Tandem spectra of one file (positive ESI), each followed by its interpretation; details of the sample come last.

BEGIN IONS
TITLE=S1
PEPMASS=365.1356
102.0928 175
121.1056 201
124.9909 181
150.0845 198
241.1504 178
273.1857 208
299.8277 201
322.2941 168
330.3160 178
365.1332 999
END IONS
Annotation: The ion is C20H22NaO5+. This ion alone may not settle the call. Much of the strong signal is not assigned to this ion. Elutes at 6.3 min.

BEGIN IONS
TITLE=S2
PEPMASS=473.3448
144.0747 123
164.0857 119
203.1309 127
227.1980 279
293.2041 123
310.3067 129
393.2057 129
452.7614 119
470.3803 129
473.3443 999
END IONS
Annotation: Tentative composition C24H50NaO7+. This ion alone may not settle the call. Elutes at 6.3 min.

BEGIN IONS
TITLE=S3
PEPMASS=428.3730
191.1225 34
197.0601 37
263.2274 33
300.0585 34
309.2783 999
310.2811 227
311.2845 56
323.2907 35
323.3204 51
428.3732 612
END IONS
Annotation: Tentative composition C25H50NO4+. A better scan would help confirm this. Elutes at 6.4 min.
Peak assignments: 309.2783 = C20H37O2+; 428.3732 = precursor

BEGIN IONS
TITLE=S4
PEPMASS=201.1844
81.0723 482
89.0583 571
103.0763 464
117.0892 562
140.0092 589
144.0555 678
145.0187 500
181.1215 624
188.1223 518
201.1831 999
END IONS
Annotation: Likely formula C12H24O2 ([M+H]+, ion C12H25O2+). Much of the strong signal is not assigned to this ion. Elutes at 6.5 min.

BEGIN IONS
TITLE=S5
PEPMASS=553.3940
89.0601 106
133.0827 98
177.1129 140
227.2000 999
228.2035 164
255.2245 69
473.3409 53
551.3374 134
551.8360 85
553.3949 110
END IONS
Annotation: Tentative composition C28H57O10+. Elutes at 6.5 min.
Peak assignments: 89.0601 = C4H9O2+; 177.1129 = C8H17O4+; 227.2000 = C14H27O2+; 553.3949 = precursor
Ranked candidates for C28H56O10 [M+H]+: CCCCCCCCCCCC(=O)OCCOCCOCCOCCOCCOCCOCCOCCO 38%; CCCCCCCCCCCCOCCOCCOCCOCCOCCOCCC(=O)OCC(O)CO 4%; other 58%

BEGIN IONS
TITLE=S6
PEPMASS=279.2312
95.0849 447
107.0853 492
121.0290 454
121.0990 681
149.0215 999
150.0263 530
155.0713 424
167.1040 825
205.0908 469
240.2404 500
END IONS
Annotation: Low-mass fragments fit 107.0853 C8H11+, 95.0849 C7H11+. No formula scored well. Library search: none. Elutes at 6.5 min.

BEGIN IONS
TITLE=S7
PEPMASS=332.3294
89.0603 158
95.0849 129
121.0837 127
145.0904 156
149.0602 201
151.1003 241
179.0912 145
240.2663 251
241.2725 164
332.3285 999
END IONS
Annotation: [M]+ of C23H42N; probably Benzyl-dimethyl-tetradecylammonium, CCCCCCCCCCCCCC[N+](C)(C)Cc1ccccc1 or a near isomer. Much of the strong signal is not assigned to this ion. Elutes at 6.5 min.

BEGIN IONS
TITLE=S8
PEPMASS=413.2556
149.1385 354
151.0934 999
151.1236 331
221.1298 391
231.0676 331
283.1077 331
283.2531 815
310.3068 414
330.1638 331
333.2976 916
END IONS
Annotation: Tentative composition C19H41O7S+. A better scan would help confirm this. Much of the strong signal is not assigned to this ion. Elutes at 6.5 min.

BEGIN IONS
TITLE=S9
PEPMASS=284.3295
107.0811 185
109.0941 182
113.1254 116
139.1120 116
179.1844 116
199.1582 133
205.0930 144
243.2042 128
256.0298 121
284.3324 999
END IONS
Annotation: Tentative composition C19H42N+. A better scan would help confirm this. Much of the strong signal is not assigned to this ion. Elutes at 6.5 min.

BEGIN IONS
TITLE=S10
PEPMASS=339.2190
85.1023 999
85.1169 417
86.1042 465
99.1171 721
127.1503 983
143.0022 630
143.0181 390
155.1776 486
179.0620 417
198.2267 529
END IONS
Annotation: Low-mass fragments fit 99.1171 C7H15+. No formula scored well. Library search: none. Elutes at 6.5 min.

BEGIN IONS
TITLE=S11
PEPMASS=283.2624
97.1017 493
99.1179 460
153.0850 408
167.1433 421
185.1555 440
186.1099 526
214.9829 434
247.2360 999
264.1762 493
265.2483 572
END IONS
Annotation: The ion is C18H35O2+. Much of the strong signal is not assigned to this ion. Elutes at 6.7 min.

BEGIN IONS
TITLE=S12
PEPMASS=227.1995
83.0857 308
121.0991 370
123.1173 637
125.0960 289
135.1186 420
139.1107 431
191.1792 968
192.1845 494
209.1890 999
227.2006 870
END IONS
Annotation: Tentatively delta-Tetradecalactone, CCCCCCCCCC1CCCC(=O)O1 or a related isomer (C14H26O2, [M+H]+). Elutes at 6.7 min.

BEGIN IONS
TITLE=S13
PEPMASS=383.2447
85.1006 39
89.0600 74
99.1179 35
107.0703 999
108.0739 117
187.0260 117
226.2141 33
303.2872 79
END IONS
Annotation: [M+H]+ of C18H38O6S; probably 2-(2-tetradecoxyethoxy)ethyl hydrogen sulfate, CCCCCCCCCCCCCCOCCOCCOS(=O)(=O)O or a near isomer. Elutes at 6.7 min.
Peak assignments: 89.0600 = C4H9O2+; 107.0703 = C4H11O3+; 187.0260 = C4H11O6S+; 303.2872 = C18H39O3+
Ranked candidates for C18H38O6S [M+H]+: 2-(2-tetradecoxyethoxy)ethyl hydrogen sulfate, CCCCCCCCCCCCCCOCCOCCOS(=O)(=O)O 73%; other 27%

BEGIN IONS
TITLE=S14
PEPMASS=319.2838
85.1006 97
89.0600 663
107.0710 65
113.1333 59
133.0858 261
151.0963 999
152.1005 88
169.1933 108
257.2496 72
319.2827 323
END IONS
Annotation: Likely formula C18H38O4 ([M+H]+, ion C18H39O4+). Elutes at 6.8 min.
Peak assignments: 85.1006 = C6H13+; 107.0710 = C4H11O3+; 113.1333 = C8H17+; 151.0963 = C6H15O4+; 169.1933 = C12H25+; 319.2827 = precursor
Ranked candidates for C18H38O4 [M+H]+: Triethylene Glycol Monododecyl Ether, CCCCCCCCCCCCOCCOCCOCCO 30%; other 70%

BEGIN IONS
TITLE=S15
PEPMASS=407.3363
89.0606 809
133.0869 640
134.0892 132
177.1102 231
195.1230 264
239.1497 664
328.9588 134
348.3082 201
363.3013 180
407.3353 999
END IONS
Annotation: The ion is C22H47O6+. Elutes at 6.9 min.

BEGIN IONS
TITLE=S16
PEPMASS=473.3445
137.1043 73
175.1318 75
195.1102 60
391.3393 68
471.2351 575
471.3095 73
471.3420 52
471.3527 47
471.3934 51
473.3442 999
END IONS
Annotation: Tentative composition C24H50NaO7+. This ion alone may not settle the call. Elutes at 6.9 min.

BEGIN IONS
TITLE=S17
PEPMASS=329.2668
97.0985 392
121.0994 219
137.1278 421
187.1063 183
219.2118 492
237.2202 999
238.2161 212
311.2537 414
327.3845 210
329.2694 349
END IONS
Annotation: Probably MG 16:1, C19H36O4, as [M+H]+. Much of the strong signal is not assigned to this ion. Elutes at 6.9 min.

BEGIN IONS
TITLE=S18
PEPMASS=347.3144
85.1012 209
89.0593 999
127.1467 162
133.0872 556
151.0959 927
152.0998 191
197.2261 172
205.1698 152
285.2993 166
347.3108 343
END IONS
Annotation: Likely formula C20H42O4 ([M+H]+, ion C20H43O4+). Elutes at 6.9 min.

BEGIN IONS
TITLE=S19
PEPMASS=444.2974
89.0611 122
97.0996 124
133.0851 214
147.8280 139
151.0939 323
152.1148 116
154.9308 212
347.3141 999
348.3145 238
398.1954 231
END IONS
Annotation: Tentative composition C20H46NO7S+. Elutes at 6.9 min.

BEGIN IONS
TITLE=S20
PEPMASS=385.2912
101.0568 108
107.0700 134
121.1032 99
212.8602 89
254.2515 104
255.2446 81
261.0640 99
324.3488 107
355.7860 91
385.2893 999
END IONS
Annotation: Tentatively 3,6,9,12-Tetraoxatetracosan-1-ol, CCCCCCCCCCCCOCCOCCOCCOCCO or a related isomer (C20H42O5, [M+Na]+). Elutes at 6.9 min.

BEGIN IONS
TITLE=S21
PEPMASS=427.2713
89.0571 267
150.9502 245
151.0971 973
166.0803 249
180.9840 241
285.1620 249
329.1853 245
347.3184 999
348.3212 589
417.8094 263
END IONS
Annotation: The ion is C20H43O7S+. A better scan would help confirm this. Much of the strong signal is not assigned to this ion. Elutes at 6.9 min.

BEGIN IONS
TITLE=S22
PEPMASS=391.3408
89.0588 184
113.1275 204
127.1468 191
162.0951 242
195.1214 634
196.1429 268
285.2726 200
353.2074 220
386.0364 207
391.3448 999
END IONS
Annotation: Low-mass fragments fit 127.1468 C9H19+, 89.0588 C4H9O2+. Often a marker: 89.0588 (polyethylene glycol unit); isomers are possible. No formula scored well. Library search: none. Elutes at 6.9 min.

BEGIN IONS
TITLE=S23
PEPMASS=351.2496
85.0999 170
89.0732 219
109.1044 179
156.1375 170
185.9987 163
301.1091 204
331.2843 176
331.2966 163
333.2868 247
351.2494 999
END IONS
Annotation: The ion is C19H36NaO4+. This ion alone may not settle the call. Elutes at 6.9 min.

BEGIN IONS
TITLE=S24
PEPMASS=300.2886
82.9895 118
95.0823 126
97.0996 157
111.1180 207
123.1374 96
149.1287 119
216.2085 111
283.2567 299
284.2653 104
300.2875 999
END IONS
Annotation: The ion is C18H38NO2+. Elutes at 7.0 min.

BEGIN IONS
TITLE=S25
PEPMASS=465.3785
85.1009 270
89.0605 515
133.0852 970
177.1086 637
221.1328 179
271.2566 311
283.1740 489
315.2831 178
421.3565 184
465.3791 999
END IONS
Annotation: Tentative composition C25H53O7+. A better scan would help confirm this. Elutes at 7.2 min.

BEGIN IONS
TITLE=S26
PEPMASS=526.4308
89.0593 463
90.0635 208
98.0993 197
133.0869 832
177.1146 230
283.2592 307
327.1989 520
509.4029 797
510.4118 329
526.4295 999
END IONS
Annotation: Tentative composition C27H60NO8+. This spectrum alone may not be enough to confirm it. Elutes at 7.2 min.

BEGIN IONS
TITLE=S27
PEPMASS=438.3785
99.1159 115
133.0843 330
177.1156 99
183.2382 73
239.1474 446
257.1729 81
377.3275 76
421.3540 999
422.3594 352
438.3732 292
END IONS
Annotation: Likely formula C23H48O6 ([M+NH4]+, ion C23H52NO6+). A better scan would help confirm this. Elutes at 7.2 min.
Peak assignments: 99.1159 = C7H15+; 239.1474 = C10H23O6+; 377.3275 = C21H45O5+; 421.3540 = C23H49O6+; 438.3732 = precursor
Ranked candidates for C23H48O6 [M+NH4]+: 2-[2-[2-[2-(2-tridecoxyethoxy)ethoxy]ethoxy]ethoxy]ethanol, CCCCCCCCCCCCCOCCOCCOCCOCCOCCO 30%; other 70%

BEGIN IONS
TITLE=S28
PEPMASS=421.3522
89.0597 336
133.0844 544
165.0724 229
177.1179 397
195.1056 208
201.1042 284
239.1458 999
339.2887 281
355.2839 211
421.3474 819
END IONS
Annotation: Low-mass fragments fit 89.0597 C4H9O2+. Often a marker: 89.0597 (polyethylene glycol unit); isomers are possible. No formula scored well. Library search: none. Elutes at 7.2 min.

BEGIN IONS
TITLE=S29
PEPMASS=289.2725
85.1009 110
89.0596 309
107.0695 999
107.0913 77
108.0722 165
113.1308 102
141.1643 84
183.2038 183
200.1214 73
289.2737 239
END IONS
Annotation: Tentative composition C17H37O3+. This spectrum alone may not be enough to confirm it. Elutes at 7.2 min.
Peak assignments: 85.1009 = C6H13+; 107.0695 = C4H11O3+; 141.1643 = C10H21+; 289.2737 = precursor

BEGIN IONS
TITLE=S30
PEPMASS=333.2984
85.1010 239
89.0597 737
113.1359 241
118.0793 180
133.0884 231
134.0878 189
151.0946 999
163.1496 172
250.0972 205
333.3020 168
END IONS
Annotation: Low-mass fragments fit 89.0597 C4H9O2+, 85.1010 C6H13+. Often a marker: 89.0597 (polyethylene glycol unit); isomers are possible. No formula scored well. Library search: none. Elutes at 7.2 min.

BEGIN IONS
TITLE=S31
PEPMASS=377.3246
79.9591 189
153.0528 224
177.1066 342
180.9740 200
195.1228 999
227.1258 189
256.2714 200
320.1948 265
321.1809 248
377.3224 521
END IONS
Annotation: Tentative composition C21H45O5+. Much of the strong signal is not assigned to this ion. Elutes at 7.2 min.

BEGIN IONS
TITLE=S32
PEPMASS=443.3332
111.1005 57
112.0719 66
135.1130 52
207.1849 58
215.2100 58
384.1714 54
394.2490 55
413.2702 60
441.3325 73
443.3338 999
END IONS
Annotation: Tentative composition C23H48NaO6+. This ion alone may not settle the call. Elutes at 7.2 min.

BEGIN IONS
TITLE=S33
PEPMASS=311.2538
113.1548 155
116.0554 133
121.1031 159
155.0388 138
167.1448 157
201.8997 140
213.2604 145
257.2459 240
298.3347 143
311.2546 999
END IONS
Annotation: The ion is C17H36NaO3+. This ion alone may not settle the call. Elutes at 7.2 min.

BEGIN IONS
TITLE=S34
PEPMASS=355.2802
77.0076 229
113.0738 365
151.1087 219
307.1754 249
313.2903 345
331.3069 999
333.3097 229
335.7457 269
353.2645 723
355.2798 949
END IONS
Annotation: Tentative composition C19H40NaO4+. This ion alone may not settle the call. Much of the strong signal is not assigned to this ion. Elutes at 7.2 min.

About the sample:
Source: Homo sapiens
Acquired on: maXis
Sample metadata: clinical group: healthy; method: C18 reverse phase, ESI positive, maXis Impact HD; material: skin swab, ring finger; extract: ethanol-water (1:1)
Data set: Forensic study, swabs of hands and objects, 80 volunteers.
Keywords: Forensic, Objects, Human habitat, Hands, Skin, Swab
